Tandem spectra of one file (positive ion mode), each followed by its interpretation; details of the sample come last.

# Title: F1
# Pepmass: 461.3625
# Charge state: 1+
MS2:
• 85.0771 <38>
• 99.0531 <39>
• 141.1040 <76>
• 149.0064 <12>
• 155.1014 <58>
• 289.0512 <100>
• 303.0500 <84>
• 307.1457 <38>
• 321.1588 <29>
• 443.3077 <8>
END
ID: Ion formula probably C29H49O4+. This scan alone may not settle the call. Some main peaks are unassigned, so the spectrum may be mixed. Eluted at 1201 s.

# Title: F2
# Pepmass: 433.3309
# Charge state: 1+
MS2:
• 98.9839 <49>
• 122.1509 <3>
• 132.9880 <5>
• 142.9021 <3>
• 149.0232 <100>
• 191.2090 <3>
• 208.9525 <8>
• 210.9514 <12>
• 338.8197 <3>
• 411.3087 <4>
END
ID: Ion formula probably C27H45O4+. Confidence 0.58. Eluted at 1207 s.
Chance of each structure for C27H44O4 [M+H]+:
- 2-O-decyl 1-O-nonyl benzene-1,2-dicarboxylate, CCCCCCCCCCOC(=O)c1ccccc1C(=O)OCCCCCCCCC, p=16%
- other, p=84%
Fragment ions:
- 149.0232 C8H5O3+

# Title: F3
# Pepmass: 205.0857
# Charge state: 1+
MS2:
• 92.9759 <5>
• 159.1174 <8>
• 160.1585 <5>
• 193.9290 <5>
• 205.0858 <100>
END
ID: Ion formula C12H13O3+; adduct and structure open. This scan alone may not settle the call. Eluted at 1212 s.

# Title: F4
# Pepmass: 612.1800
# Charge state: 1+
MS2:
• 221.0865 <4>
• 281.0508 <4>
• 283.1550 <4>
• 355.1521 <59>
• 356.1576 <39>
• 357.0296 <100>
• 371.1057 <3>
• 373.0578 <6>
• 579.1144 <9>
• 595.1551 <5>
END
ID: Likely siloxane background ion. This scan alone may not settle the call. Confidence 0.93. Eluted at 1220 s.

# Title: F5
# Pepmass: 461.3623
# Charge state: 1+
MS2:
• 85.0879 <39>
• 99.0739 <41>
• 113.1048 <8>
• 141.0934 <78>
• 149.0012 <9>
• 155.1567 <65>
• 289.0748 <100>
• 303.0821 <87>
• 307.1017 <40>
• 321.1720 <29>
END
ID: Ion formula C29H49O4+; adduct and structure open. This scan alone may not settle the call. Some main peaks are unassigned, so the spectrum may be mixed. Eluted at 1224 s.

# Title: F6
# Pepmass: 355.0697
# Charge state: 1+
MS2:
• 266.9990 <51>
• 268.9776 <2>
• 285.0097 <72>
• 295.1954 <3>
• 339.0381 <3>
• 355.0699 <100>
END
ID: Likely siloxane background ion. Confidence 0.95. Eluted at 1226 s.

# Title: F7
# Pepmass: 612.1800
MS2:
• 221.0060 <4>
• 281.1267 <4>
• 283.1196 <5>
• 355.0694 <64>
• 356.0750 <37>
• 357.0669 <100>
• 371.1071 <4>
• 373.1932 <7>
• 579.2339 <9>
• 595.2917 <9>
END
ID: Likely siloxane background ion. This scan alone may not settle the call. Confidence 0.88. Eluted at 1230 s.

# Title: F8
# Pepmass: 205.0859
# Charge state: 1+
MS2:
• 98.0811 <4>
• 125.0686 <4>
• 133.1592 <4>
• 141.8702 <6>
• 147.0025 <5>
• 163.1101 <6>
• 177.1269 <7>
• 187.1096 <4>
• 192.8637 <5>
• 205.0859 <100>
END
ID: Ion formula probably C12H13O3+. This scan alone may not settle the call. Eluted at 1232 s.

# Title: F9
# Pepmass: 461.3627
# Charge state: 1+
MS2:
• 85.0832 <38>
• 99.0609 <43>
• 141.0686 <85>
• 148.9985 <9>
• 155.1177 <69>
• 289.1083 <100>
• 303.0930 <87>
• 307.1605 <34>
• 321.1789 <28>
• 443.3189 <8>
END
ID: Ion formula C29H49O4+; adduct and structure open. This scan alone may not settle the call. Some main peaks are unassigned, so the spectrum may be mixed. Eluted at 1234 s.

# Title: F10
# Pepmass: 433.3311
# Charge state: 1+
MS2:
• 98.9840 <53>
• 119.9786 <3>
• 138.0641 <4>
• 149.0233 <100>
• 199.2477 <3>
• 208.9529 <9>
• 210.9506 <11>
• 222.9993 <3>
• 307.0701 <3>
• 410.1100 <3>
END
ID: Ion formula probably C27H45O4+. Confidence 0.58. Eluted at 1240 s.
Chance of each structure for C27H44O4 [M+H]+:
- 2-O-decyl 1-O-nonyl benzene-1,2-dicarboxylate, CCCCCCCCCCOC(=O)c1ccccc1C(=O)OCCCCCCCCC, p=16%
- other, p=84%
Fragment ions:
- 149.0233 C8H5O3+

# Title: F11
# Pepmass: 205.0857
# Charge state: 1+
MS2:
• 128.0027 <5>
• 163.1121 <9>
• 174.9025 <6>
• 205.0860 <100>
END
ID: Ion formula probably C12H13O3+. This scan alone may not settle the call. Eluted at 1245 s.

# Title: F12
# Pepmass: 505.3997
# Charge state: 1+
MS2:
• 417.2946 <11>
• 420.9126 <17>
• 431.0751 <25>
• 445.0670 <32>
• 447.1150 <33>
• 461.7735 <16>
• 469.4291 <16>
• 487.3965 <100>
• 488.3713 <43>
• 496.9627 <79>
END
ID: Ion formula probably C30H53N2O4+. Eluted at 1252 s.

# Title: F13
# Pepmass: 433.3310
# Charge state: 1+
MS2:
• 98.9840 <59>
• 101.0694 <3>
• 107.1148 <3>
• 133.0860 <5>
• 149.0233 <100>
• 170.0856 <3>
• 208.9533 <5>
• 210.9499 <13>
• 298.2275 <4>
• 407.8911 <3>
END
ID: Ion formula probably C27H45O4+. Confidence 0.58. Eluted at 1252 s.
Chance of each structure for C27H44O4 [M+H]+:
- 2-O-decyl 1-O-nonyl benzene-1,2-dicarboxylate, CCCCCCCCCCOC(=O)c1ccccc1C(=O)OCCCCCCCCC, p=16%
- other, p=84%
Fragment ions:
- 149.0233 C8H5O3+

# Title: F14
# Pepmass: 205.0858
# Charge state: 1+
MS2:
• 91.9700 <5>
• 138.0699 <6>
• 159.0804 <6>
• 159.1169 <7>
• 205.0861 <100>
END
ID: Ion formula probably C12H13O3+. This scan alone may not settle the call. Eluted at 1256 s.

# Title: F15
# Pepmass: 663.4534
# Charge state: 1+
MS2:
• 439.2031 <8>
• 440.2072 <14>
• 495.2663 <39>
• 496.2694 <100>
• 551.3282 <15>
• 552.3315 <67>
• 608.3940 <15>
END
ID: [M+H]+ of C42H63O4P, probably Tris(2,4-di-tert-butylphenyl)phosphate, CC(C)(C)c1ccc(OP(=O)(Oc2ccc(C(C)(C)C)cc2C(C)(C)C)Oc2ccc(C(C)(C)C)cc2C(C)(C)C)c(C(C)(C)C)c1. Eluted at 1259 s.

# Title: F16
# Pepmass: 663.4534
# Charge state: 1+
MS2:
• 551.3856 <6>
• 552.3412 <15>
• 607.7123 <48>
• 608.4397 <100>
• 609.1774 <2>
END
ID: [M+H]+ of C42H63O4P, probably Tris(2,4-di-tert-butylphenyl)phosphate, CC(C)(C)c1ccc(OP(=O)(Oc2ccc(C(C)(C)C)cc2C(C)(C)C)Oc2ccc(C(C)(C)C)cc2C(C)(C)C)c(C(C)(C)C)c1. Likely class: Organic phosphoric acids and derivatives. This scan alone may not settle the call. Confidence 0.77. Eluted at 1259 s.
Chance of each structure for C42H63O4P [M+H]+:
- Tris(2,4-di-tert-butylphenyl)phosphate, CC(C)(C)c1ccc(OP(=O)(Oc2ccc(C(C)(C)C)cc2C(C)(C)C)Oc2ccc(C(C)(C)C)cc2C(C)(C)C)c(C(C)(C)C)c1, p=77%
- other, p=23%

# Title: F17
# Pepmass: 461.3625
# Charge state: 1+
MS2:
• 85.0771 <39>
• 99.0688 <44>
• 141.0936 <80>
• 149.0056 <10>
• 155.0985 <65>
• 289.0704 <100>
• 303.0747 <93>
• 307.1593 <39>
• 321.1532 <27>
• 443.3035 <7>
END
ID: Ion formula C29H49O4+; adduct and structure open. This scan alone may not settle the call. Some main peaks are unassigned, so the spectrum may be mixed. Eluted at 1260 s.

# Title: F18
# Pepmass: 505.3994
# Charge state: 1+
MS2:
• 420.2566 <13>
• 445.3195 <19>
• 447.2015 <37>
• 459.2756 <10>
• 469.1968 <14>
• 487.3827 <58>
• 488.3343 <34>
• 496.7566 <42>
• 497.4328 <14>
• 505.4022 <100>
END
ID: Ion formula probably C30H53N2O4+. This scan alone may not settle the call. Eluted at 1263 s.

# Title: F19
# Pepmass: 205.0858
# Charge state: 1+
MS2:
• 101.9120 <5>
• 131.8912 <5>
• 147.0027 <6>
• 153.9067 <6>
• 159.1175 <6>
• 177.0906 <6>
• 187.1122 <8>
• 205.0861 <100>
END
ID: Ion formula probably C12H13O3+. This scan alone may not settle the call. Eluted at 1267 s.

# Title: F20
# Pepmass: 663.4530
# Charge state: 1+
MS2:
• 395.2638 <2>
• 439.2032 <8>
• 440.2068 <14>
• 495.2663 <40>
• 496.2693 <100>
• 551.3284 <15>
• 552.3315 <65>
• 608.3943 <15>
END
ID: [M+H]+ of C42H63O4P, probably Tris(2,4-di-tert-butylphenyl)phosphate, CC(C)(C)c1ccc(OP(=O)(Oc2ccc(C(C)(C)C)cc2C(C)(C)C)Oc2ccc(C(C)(C)C)cc2C(C)(C)C)c(C(C)(C)C)c1. Eluted at 1270 s.

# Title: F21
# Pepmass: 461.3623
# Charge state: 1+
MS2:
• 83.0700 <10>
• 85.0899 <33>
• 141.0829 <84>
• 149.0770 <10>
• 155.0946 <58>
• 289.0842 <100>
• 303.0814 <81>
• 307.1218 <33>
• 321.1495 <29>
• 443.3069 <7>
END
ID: Ion formula probably C29H49O4+. This scan alone may not settle the call. Some main peaks are unassigned, so the spectrum may be mixed. Eluted at 1272 s.

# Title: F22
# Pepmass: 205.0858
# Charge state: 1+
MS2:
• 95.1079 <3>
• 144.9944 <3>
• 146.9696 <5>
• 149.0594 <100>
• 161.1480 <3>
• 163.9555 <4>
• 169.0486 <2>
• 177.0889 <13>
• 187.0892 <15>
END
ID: Ion formula probably C12H13O3+. Confidence 0.70. Eluted at 1278 s.
Fragment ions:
- 149.0594 C9H9O2+ loss of C3H4O

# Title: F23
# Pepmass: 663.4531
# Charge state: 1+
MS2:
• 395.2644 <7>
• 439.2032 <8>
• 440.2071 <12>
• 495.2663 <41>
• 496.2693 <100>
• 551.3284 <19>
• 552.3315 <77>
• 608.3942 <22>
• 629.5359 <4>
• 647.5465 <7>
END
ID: [M+H]+ of C42H63O4P, probably Tris(2,4-di-tert-butylphenyl)phosphate, CC(C)(C)c1ccc(OP(=O)(Oc2ccc(C(C)(C)C)cc2C(C)(C)C)Oc2ccc(C(C)(C)C)cc2C(C)(C)C)c(C(C)(C)C)c1. Eluted at 1282 s.

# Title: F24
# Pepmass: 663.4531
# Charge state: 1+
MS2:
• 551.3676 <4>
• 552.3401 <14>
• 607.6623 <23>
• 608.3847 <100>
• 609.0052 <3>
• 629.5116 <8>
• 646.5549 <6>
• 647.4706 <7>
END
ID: Ion formula C42H64O4P+; adduct and structure open. This scan alone may not settle the call. Some main peaks are unassigned, so the spectrum may be mixed. Eluted at 1283 s.

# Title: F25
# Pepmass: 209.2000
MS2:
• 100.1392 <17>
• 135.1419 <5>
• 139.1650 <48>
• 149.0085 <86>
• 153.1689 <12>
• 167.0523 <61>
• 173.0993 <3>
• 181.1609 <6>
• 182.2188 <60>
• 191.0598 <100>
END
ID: Ion formula probably C13H25N2+. This scan alone may not settle the call. Some main peaks are unassigned, so the spectrum may be mixed. Eluted at 1287 s.

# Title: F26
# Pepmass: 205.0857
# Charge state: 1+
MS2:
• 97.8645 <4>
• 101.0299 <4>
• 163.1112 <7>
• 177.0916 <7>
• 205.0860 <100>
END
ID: Ion formula probably C12H13O3+. This scan alone may not settle the call. Eluted at 1289 s.

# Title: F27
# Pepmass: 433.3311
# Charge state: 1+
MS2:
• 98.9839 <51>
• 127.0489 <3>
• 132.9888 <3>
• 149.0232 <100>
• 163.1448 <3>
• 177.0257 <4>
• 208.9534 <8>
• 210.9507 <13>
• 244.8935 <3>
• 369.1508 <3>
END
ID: Ion formula probably C27H45O4+. Confidence 0.58. Eluted at 1290 s.
Chance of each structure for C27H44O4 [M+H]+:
- 2-O-decyl 1-O-nonyl benzene-1,2-dicarboxylate, CCCCCCCCCCOC(=O)c1ccccc1C(=O)OCCCCCCCCC, p=16%
- other, p=84%
Fragment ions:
- 149.0232 C8H5O3+

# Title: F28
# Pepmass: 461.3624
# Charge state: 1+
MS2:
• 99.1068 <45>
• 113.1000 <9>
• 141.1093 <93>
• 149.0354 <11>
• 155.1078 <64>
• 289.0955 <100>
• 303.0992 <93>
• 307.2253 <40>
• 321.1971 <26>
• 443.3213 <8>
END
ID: Ion formula probably C29H49O4+. This scan alone may not settle the call. Some main peaks are unassigned, so the spectrum may be mixed. Eluted at 1294 s.

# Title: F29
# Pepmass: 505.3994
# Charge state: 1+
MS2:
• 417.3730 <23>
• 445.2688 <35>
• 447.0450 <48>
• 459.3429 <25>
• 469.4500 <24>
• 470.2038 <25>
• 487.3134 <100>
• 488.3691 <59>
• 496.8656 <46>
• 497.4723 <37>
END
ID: Ion formula probably C30H53N2O4+. This scan alone may not settle the call. Eluted at 1296 s.

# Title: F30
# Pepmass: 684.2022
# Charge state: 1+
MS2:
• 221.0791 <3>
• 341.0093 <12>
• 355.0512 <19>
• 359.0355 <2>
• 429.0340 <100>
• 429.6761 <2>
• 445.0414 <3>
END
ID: Likely siloxane background ion. This scan alone may not settle the call. Confidence 0.93. Eluted at 1297 s.

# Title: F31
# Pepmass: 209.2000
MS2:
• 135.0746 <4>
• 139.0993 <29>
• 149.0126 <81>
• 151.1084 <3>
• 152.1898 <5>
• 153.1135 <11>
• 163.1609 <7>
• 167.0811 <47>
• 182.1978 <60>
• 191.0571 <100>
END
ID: Ion formula probably C13H25N2+. This scan alone may not settle the call. Some main peaks are unassigned, so the spectrum may be mixed. Eluted at 1298 s.

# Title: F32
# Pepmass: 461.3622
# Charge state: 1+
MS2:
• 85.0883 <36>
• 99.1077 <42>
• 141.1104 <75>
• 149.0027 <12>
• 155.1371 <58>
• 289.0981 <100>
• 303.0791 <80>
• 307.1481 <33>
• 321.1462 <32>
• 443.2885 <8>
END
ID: Ion formula probably C29H49O4+. This scan alone may not settle the call. Some main peaks are unassigned, so the spectrum may be mixed. Eluted at 1304 s.

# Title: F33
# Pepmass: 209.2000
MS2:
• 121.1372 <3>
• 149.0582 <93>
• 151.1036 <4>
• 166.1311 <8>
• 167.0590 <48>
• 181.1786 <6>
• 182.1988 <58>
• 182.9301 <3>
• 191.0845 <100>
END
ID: Ion formula probably C13H25N2+. This scan alone may not settle the call. Some main peaks are unassigned, so the spectrum may be mixed. Eluted at 1307 s.

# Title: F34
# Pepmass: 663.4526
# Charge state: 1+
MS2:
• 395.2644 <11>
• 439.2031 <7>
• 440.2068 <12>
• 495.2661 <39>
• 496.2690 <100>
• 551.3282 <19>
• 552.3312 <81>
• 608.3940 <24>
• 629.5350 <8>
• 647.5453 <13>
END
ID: Tentatively Tris(2,4-di-tert-butylphenyl)phosphate, CC(C)(C)c1ccc(OP(=O)(Oc2ccc(C(C)(C)C)cc2C(C)(C)C)Oc2ccc(C(C)(C)C)cc2C(C)(C)C)c(C(C)(C)C)c1 (C42H63O4P, [M+H]+). Eluted at 1308 s.

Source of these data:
Instrument: LTQ Velos ETD
Method: LC-MS/MS lipidomics, positive mode
Run type: blank
Project: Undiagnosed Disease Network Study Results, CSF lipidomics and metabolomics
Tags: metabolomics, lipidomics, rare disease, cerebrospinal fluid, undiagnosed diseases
